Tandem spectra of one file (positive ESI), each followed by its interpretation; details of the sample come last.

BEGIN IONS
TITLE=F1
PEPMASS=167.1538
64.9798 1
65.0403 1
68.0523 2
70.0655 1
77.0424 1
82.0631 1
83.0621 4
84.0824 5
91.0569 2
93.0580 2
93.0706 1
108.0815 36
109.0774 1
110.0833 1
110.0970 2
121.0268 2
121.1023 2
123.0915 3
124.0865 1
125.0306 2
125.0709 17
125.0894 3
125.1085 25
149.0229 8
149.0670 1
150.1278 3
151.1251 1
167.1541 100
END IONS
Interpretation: Tentative composition C10H19N2+. This spectrum alone may not be enough to confirm it. Observed at 804 s.
Assigned peaks: 108.0815 C7H10N+ (C3H9N lost); 110.0970 C7H12N+ (C3H7N lost); 121.1023 C9H13+ (CH6N2 lost); 123.0915 C7H11N2+ (C3H8 lost); 125.1085 C7H13N2+ (C3H6 lost); 150.1278 C10H16N+ (NH3 lost); 167.1541 C10H19N2+ precursor

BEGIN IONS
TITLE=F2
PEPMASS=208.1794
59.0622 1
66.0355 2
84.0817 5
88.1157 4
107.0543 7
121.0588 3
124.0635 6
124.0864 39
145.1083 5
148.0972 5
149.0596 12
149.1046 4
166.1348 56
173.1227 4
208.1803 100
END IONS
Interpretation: Low-mass fragments fit 124.0864 C6H10N3+, 84.0817 C5H10N+. Observed at 234 s.

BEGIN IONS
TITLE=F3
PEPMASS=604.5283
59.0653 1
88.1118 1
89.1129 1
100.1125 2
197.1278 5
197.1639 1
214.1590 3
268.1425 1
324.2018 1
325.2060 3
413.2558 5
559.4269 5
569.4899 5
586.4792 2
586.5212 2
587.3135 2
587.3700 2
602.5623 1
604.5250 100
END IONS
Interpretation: Losses from the precursor: H2O + NH3 to 569.4899. Low-mass fragments fit 100.1125 C6H14N+, 88.1118 C5H14N+. Observed at 237 s.

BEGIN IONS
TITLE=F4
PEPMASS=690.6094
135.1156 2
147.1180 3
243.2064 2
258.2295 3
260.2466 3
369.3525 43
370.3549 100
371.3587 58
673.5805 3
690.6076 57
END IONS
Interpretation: Tentative composition C47H78NO2+. The selected precursor is its M+2 isotope peak. Observed at 619 s.

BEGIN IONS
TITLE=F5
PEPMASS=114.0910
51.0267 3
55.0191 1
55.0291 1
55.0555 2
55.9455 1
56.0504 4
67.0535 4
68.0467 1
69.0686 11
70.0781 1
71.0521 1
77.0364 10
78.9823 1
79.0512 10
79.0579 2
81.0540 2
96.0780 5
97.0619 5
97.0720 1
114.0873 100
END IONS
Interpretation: Losses from the precursor: CH3NO to 69.0686. Low-mass fragments fit 67.0535 C5H7+, 56.0504 C3H6N+, 55.0291 C2H3N2+. Observed at 5 s.

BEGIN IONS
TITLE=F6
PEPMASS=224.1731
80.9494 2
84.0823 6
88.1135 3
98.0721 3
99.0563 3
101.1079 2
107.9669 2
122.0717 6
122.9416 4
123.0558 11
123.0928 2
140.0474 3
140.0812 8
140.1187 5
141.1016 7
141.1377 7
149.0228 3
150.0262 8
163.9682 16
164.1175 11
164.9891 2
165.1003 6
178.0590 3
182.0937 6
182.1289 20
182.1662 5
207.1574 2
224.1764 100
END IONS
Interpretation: Losses from the precursor: C3H9N to 165.1003. Low-mass fragments fit 101.1079 C5H13N2+. Observed at 958 s.

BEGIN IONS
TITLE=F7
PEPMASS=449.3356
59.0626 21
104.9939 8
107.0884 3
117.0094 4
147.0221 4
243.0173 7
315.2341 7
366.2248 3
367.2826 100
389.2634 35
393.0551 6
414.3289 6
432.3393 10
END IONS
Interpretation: Tentative composition C26H45N2O4+. Another ion of the same compound would help confirm this. Observed at 190 s.

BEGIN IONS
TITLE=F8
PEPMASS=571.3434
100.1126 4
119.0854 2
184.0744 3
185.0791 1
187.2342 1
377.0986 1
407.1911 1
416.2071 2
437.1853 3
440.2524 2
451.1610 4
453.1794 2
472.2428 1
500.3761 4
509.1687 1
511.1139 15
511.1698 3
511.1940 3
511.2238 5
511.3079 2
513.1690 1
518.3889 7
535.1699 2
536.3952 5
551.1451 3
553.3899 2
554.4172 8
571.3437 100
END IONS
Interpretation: Low-mass fragments fit 119.0854 C9H11+, 100.1126 C6H14N+. Observed at 55 s.

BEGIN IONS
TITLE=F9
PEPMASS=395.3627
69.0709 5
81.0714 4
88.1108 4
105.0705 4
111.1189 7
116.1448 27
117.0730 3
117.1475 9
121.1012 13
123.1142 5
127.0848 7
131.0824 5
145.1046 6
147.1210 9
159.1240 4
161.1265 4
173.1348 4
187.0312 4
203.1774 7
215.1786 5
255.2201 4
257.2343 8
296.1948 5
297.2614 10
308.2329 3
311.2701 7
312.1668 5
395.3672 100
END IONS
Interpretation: Low-mass fragments fit 159.1240 C6H15N4O+, 121.1012 C9H13+, 105.0705 C8H9+. Observed at 653 s.

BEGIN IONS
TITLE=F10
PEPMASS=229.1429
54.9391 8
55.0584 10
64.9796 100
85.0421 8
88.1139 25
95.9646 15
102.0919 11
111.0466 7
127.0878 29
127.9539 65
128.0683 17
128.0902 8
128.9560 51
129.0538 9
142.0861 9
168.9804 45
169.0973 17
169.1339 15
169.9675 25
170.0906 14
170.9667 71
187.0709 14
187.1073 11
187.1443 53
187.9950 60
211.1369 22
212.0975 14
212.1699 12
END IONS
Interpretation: Tentative composition C12H21O4+. This spectrum alone may not be enough to confirm it. Observed at 993 s.

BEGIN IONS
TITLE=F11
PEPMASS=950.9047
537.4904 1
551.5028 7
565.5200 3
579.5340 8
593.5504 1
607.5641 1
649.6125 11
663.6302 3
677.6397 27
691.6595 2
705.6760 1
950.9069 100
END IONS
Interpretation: Ion formula C60H120NO6+; adduct and structure open. Class: Glycerolipids. Observed at 693 s.
Assigned peaks: 551.5028 C35H67O4+; 565.5200 C36H69O4+; 579.5340 C37H71O4+; 593.5504 C38H73O4+; 649.6125 C42H81O4+; 663.6302 C43H83O4+; 691.6595 C45H87O4+; 950.9069 C60H120NO6+ precursor

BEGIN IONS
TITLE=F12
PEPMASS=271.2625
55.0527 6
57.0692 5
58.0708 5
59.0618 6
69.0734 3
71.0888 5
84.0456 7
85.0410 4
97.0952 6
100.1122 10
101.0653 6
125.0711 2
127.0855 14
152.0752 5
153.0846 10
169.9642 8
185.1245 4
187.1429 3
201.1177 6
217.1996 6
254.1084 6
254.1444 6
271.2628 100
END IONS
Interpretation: Low-mass fragments fit 57.0692 C4H9+. Observed at 190 s.

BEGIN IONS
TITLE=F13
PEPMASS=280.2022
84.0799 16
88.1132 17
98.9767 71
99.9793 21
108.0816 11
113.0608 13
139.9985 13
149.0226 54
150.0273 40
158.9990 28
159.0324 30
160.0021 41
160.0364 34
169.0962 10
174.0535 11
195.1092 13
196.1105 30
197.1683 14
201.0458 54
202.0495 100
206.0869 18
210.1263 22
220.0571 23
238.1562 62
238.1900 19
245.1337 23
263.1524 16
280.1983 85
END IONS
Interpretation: Losses from the precursor: C3H6 to 238.1562. Low-mass fragments fit 113.0608 C6H9O2+, 108.0816 C7H10N+. Observed at 180 s.

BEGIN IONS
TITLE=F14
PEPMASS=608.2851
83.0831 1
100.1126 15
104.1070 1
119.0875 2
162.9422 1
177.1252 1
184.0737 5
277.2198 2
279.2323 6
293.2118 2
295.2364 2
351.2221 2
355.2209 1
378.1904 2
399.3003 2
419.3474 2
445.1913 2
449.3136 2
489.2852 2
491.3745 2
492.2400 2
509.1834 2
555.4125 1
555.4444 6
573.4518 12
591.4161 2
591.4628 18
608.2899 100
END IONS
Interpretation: Low-mass fragments fit 104.1070 C5H14NO+, 100.1126 C6H14N+. Observed at 129 s.

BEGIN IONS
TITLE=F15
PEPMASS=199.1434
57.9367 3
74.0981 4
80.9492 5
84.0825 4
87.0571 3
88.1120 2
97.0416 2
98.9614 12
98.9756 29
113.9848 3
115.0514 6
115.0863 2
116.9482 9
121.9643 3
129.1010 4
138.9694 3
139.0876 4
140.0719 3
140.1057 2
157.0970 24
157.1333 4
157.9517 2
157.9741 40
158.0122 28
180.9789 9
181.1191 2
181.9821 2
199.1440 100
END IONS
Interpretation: Tentative composition C10H19N2O2+. This spectrum alone may not be enough to confirm it. Observed at 734 s.

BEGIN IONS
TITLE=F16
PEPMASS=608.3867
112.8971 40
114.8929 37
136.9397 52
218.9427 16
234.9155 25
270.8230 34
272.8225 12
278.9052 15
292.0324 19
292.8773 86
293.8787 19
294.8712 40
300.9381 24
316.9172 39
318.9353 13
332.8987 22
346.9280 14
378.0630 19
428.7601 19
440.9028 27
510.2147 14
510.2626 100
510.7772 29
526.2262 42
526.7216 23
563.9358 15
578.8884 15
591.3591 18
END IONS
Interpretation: Tentative composition C26H58NO14+. This scan alone may not settle the call. Observed at 22 s.

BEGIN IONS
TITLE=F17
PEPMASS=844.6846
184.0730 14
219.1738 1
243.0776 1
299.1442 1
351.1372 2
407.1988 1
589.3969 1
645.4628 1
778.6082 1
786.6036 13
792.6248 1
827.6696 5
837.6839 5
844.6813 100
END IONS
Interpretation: Tentative composition C48H95NO8P+. This scan alone may not settle the call. Observed at 506 s.
Assigned peaks: 184.0730 C5H15NO4P+; 243.0776 C11H16O4P+; 407.1988 C22H32O5P+; 778.6082 C46H85NO6P+ (C2H10O2 lost); 786.6036 C44H85NO8P+ (C4H10 lost); 792.6248 C47H87NO6P+ (CH8O2 lost); 844.6813 C48H95NO8P+ precursor

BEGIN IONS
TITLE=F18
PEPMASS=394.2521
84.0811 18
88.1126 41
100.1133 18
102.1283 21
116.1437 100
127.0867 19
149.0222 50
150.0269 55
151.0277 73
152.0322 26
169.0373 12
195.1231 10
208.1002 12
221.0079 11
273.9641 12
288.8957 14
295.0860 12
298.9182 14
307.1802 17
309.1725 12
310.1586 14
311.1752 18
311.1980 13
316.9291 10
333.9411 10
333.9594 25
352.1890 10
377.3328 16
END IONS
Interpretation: Low-mass fragments fit 116.1437 C7H18N+, 102.1283 C6H16N+, 88.1126 C5H14N+, 84.0811 C5H10N+. Often a marker: 84.0811 (lysine or pipecolate immonium); isomers are possible. Observed at 868 s.

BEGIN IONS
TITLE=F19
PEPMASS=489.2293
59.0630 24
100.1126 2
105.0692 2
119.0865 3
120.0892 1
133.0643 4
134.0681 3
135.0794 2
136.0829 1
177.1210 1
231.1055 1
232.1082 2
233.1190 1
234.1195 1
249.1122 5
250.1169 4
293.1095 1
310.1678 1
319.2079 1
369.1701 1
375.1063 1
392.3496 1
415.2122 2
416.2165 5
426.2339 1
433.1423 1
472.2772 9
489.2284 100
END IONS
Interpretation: Low-mass fragments fit 119.0865 C9H11+, 105.0692 C8H9+, 100.1126 C6H14N+. Observed at 81 s.

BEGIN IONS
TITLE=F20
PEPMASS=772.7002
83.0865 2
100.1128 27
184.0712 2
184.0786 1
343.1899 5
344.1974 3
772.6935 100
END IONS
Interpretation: Low-mass fragments fit 100.1128 C6H14N+, 83.0865 C6H11+. Observed at 630 s.

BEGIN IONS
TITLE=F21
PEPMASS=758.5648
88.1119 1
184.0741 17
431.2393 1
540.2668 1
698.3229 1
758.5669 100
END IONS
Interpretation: Tentative composition C42H81NO8P+. This scan alone may not settle the call. Observed at 217 s.
Assigned peaks: 88.1119 C5H14N+; 184.0741 C5H15NO4P+; 758.5669 C42H81NO8P+ precursor

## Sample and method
Run type: pooled QC
Method: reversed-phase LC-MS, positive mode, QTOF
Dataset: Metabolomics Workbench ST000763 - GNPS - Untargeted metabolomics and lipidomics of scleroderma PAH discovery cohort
